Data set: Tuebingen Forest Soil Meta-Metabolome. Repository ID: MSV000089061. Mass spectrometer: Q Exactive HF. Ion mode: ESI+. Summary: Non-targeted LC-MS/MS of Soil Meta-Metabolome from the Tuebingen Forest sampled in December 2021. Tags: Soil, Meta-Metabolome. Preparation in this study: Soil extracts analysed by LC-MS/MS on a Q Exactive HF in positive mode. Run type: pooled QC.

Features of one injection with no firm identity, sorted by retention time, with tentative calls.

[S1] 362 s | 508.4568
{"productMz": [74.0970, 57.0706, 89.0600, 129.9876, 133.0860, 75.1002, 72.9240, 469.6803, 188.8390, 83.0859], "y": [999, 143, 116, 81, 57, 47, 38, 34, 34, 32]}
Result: Low-mass fragments fit 133.0860 C6H13O3+, 89.0600 C4H9O2+, 74.0970 C4H12N+.

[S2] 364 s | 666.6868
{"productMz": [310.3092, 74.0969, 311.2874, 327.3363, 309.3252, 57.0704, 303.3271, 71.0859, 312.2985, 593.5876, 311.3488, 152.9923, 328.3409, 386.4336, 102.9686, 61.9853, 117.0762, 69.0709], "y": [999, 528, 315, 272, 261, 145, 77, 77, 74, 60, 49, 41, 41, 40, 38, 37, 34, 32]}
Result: Low-mass fragments fit 74.0969 C4H12N+, 71.0859 C5H11+, 57.0704 C4H9+.

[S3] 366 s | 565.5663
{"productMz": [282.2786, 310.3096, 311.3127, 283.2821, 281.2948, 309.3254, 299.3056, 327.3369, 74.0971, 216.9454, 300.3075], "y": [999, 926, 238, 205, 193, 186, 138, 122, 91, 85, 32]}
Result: Ion formula probably C36H73N2O2+. The call may need more than this one scan.

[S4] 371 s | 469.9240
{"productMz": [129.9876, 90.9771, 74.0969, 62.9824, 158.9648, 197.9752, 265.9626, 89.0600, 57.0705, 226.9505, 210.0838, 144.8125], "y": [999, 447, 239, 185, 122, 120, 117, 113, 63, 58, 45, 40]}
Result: Reads as inorganic or metal-containing ion.

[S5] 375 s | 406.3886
{"productMz": [74.0970, 89.0601, 57.0704, 133.0860, 135.0023, 195.1231, 303.3168, 73.0289, 272.8113, 177.1113, 97.1016, 96.1259, 185.2372, 233.0748], "y": [999, 320, 142, 120, 113, 102, 79, 51, 48, 43, 40, 36, 33, 32], "label": ["", "", "C4H9+", "", "", "", "", "C3H5O2+", "", "", "C7H13+", "", "", ""]}
Result: Ion formula probably C23H52NO4+.

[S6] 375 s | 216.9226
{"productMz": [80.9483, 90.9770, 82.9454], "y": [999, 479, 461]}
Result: Probably not a sample metabolite as such: salt cluster ion, C2O2ClF3Na3+.

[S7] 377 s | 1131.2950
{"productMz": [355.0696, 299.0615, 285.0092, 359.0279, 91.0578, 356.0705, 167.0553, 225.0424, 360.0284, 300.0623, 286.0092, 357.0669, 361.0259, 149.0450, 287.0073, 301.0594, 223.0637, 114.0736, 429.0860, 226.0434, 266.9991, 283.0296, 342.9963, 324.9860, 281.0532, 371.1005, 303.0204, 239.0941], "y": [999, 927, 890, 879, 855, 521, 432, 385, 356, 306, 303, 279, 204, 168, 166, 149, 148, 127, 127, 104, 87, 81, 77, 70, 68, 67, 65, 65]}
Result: Reads as siloxane background ion.

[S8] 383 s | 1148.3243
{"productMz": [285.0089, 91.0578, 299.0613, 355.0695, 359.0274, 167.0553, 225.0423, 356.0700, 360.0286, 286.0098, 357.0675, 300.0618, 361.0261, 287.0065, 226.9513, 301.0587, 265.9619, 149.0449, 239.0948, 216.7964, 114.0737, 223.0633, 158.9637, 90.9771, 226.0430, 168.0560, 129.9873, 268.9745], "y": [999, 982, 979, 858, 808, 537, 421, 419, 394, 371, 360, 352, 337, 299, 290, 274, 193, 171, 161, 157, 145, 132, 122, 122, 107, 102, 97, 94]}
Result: Reads as siloxane background ion.

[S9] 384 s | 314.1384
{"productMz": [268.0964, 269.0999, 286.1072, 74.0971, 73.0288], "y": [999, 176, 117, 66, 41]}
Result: [M+H]+ of C18H19NO4, probably Coumarin 314, CCOC(=O)c1cc2cc3c4c(c2oc1=O)CCCN4CCC3.

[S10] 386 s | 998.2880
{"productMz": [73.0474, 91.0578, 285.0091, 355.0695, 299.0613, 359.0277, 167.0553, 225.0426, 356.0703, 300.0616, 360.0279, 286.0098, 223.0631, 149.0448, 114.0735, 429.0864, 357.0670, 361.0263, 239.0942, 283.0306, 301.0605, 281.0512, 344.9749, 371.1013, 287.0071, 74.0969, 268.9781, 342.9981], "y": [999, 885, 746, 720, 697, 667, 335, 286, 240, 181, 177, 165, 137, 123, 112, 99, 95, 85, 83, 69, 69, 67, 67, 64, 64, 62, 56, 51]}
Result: Reads as siloxane background ion.

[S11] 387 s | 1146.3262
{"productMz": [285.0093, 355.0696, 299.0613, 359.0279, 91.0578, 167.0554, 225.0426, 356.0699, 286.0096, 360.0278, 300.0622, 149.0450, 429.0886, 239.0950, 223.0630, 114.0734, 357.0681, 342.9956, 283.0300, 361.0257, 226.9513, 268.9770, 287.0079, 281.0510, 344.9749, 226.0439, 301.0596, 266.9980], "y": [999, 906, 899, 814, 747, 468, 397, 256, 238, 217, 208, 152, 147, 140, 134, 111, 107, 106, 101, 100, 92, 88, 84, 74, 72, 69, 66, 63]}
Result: Reads as siloxane background ion.

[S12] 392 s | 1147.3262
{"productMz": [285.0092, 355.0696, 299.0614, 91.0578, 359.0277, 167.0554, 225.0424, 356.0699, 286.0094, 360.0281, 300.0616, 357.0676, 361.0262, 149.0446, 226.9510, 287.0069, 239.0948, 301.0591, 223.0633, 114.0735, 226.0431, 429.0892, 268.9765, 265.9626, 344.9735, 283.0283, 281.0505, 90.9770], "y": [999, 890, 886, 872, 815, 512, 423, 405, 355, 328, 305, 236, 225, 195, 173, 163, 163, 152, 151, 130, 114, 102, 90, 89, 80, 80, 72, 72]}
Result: Reads as siloxane background ion.

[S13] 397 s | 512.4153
{"productMz": [89.0602, 133.0858, 74.0970, 90.9771, 177.1120, 106.9508, 242.9244, 135.0028, 90.0636, 57.0706, 158.9637, 283.2620, 226.9534, 327.1979, 64.9781, 71.0861, 87.0444, 174.9369, 175.0328, 134.0892, 107.9666, 283.0533], "y": [999, 501, 177, 167, 117, 99, 78, 67, 64, 61, 56, 49, 45, 44, 39, 37, 36, 35, 34, 34, 31, 31], "label": ["C4H9O2+", "C6H13O3+", "", "", "C8H17O4+", "", "", "", "", "C4H9+", "", "", "", "", "", "", "", "", "", "", "", ""]}
Result: [M+NH4]+ of C26H54O8; a weak lead is Dodecylheptaglycol, CCCCCCCCCCCCOCCOCCOCCOCCOCCOCCOCCO or something close to it.
Candidates for C26H54O8 [M+NH4]+, with the chance of each: Dodecylheptaglycol, CCCCCCCCCCCCOCCOCCOCCOCCOCCOCCOCCO 0.47; none of these 0.53

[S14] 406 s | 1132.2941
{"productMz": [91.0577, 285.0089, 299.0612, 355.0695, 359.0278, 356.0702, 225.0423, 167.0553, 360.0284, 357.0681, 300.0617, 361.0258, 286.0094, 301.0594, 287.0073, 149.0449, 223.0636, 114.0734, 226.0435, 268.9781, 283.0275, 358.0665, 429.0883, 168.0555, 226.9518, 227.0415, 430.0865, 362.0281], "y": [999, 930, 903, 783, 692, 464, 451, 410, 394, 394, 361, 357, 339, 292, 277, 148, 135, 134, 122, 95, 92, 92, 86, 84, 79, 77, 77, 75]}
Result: Reads as siloxane background ion.

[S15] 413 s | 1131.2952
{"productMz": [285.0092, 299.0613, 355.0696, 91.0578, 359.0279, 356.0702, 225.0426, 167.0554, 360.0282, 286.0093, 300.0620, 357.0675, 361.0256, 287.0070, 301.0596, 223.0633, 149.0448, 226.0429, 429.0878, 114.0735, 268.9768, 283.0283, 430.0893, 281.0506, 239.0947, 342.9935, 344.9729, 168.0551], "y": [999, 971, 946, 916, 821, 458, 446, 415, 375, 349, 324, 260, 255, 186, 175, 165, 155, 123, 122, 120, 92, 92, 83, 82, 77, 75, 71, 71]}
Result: Reads as siloxane background ion.

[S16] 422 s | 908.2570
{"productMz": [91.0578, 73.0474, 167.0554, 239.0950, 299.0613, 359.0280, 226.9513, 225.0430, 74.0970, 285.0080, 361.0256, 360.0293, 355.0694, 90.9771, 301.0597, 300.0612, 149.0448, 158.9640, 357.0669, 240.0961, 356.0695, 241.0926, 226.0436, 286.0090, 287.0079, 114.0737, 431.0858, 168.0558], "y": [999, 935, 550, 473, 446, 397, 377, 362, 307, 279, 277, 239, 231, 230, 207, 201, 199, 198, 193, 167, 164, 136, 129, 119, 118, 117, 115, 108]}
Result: Low-mass fragments fit 149.0448 C5H9O5+, 74.0970 C4H12N+.

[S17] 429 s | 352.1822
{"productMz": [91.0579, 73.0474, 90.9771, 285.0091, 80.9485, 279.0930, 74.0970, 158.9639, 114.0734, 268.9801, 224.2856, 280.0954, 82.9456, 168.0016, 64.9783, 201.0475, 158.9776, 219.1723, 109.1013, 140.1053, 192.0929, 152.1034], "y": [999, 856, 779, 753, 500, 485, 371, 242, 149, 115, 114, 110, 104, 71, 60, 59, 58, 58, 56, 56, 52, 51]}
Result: Low-mass fragments fit 109.1013 C8H13+, 74.0970 C4H12N+.

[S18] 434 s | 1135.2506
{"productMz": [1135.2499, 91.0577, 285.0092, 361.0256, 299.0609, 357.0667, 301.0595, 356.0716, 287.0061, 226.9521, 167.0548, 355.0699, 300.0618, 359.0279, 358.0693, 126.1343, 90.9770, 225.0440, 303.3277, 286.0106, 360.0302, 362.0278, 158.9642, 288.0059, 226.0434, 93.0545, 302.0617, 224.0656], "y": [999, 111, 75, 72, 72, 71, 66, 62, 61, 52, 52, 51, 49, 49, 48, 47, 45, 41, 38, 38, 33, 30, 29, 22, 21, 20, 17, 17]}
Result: Low-mass fragments fit 93.0545 C3H9O3+.

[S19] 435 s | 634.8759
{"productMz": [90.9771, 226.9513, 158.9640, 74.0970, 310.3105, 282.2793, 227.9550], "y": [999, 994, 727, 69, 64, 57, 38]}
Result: Reads as inorganic or metal-containing ion. This scan alone may not settle the call.
